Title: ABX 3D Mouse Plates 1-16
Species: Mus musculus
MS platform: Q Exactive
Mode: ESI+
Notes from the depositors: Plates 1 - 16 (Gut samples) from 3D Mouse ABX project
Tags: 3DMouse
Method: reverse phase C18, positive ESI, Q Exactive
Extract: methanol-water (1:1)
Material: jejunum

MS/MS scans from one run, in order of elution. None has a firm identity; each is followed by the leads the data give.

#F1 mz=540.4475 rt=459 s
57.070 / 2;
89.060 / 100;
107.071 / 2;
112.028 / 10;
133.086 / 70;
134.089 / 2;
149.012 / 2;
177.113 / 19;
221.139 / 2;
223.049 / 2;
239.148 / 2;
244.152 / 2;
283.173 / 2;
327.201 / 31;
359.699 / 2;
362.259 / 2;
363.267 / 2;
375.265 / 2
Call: Tentatively CCCCCCCCCCCCCCOCCOCCOCCOCCOCCOCCOCCO or a related isomer (C28H58O8, [M+NH4]+). Likely class: Organooxygen compounds. Estimated probability 0.60.
Peak formulas, by exact mass: 327.201: C14H31O8+
Possible structures for C28H58O8 [M+NH4]+ (probability): 0.60 CCCCCCCCCCCCCCOCCOCCOCCOCCOCCOCCOCCO; 0.40 none of these

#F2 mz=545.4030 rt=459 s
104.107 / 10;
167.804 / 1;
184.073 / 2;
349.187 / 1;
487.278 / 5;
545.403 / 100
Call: Composition C28H58NaO8+; not identified further. This ion alone may not settle the call.

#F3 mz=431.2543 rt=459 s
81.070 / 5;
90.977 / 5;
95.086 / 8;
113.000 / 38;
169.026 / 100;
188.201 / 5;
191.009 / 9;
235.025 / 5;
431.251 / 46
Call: Tentative composition C24H35N2O5+. This scan alone may not settle the call. Much of the strong signal is not assigned to this ion.

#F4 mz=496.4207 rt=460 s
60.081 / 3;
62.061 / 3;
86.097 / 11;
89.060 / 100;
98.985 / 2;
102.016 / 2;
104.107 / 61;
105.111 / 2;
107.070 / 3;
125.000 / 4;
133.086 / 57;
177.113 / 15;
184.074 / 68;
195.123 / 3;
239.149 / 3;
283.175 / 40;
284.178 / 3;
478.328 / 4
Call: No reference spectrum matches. No confident formula. Low-mass fragments fit 133.086 C6H13O3+, 104.107 C5H14NO+, 89.060 C4H9O2+, 86.097 C5H12N+. Often a marker: 133.086 (polyethylene glycol unit), 104.107 (choline), 89.060 (polyethylene glycol unit); isomers are possible.

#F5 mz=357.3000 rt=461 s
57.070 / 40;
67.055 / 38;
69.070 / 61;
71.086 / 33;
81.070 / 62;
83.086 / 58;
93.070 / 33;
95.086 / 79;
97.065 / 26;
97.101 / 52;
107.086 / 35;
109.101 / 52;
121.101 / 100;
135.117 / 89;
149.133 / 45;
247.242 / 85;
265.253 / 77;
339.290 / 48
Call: A weak lead: MG 18:1, C21H40O4, [M+H]+. Estimated probability 0.51.
Peak formulas, by exact mass: 339.290: C21H39O3+ (H2O lost); 265.253: C18H33O+ (C3H8O3 lost); 247.242: C18H31+ (C3H10O4 lost); 149.133: C11H17+; 135.117: C10H15+; 121.101: C9H13+; 109.101: C8H13+; 107.086: C8H11+; 97.101: C7H13+; 97.065: C6H9O+; 95.086: C7H11+; 93.070: C7H9+; 83.086: C6H11+; 81.070: C6H9+; 71.086: C5H11+; 69.070: C5H9+; 67.055: C5H7+; 57.070: C4H9+

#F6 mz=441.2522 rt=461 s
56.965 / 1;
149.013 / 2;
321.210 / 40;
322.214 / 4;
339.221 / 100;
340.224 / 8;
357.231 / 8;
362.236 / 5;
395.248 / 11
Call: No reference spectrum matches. Candidate ion formulas, none certain: C20H43O6P2+ (score 0.28, explains 90%); C21H37N4O4S+ (score 0.16, explains 96%). Mass differences fit CH2O2 to 395.248.

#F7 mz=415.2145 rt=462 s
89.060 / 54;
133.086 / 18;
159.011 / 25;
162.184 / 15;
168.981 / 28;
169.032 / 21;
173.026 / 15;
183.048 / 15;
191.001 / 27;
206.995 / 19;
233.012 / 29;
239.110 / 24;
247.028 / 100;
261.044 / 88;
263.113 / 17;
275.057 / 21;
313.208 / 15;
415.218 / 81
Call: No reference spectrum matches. Candidate ion formulas, none certain: C21H35O6S+ (score 0.27, explains 77%). Low-mass fragments fit 133.086 C6H13O3+, 89.060 C4H9O2+. Often a marker: 133.086 (polyethylene glycol unit), 89.060 (polyethylene glycol unit); isomers are possible.

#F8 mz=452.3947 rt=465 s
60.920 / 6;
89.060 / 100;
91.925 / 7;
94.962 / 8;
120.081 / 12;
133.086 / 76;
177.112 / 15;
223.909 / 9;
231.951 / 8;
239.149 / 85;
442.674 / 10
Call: Likely CCCCCCCCCCCCCCOCCOCCOCCOCCOCCO or a close isomer (C24H50O6, [M+NH4]+). Likely class: Organooxygen compounds. Estimated probability 0.73.
Peak formulas, by exact mass: 239.149: C10H23O6+
Possible structures for C24H50O6 [M+NH4]+ (probability): 0.73 CCCCCCCCCCCCCCOCCOCCOCCOCCOCCO; 0.27 none of these
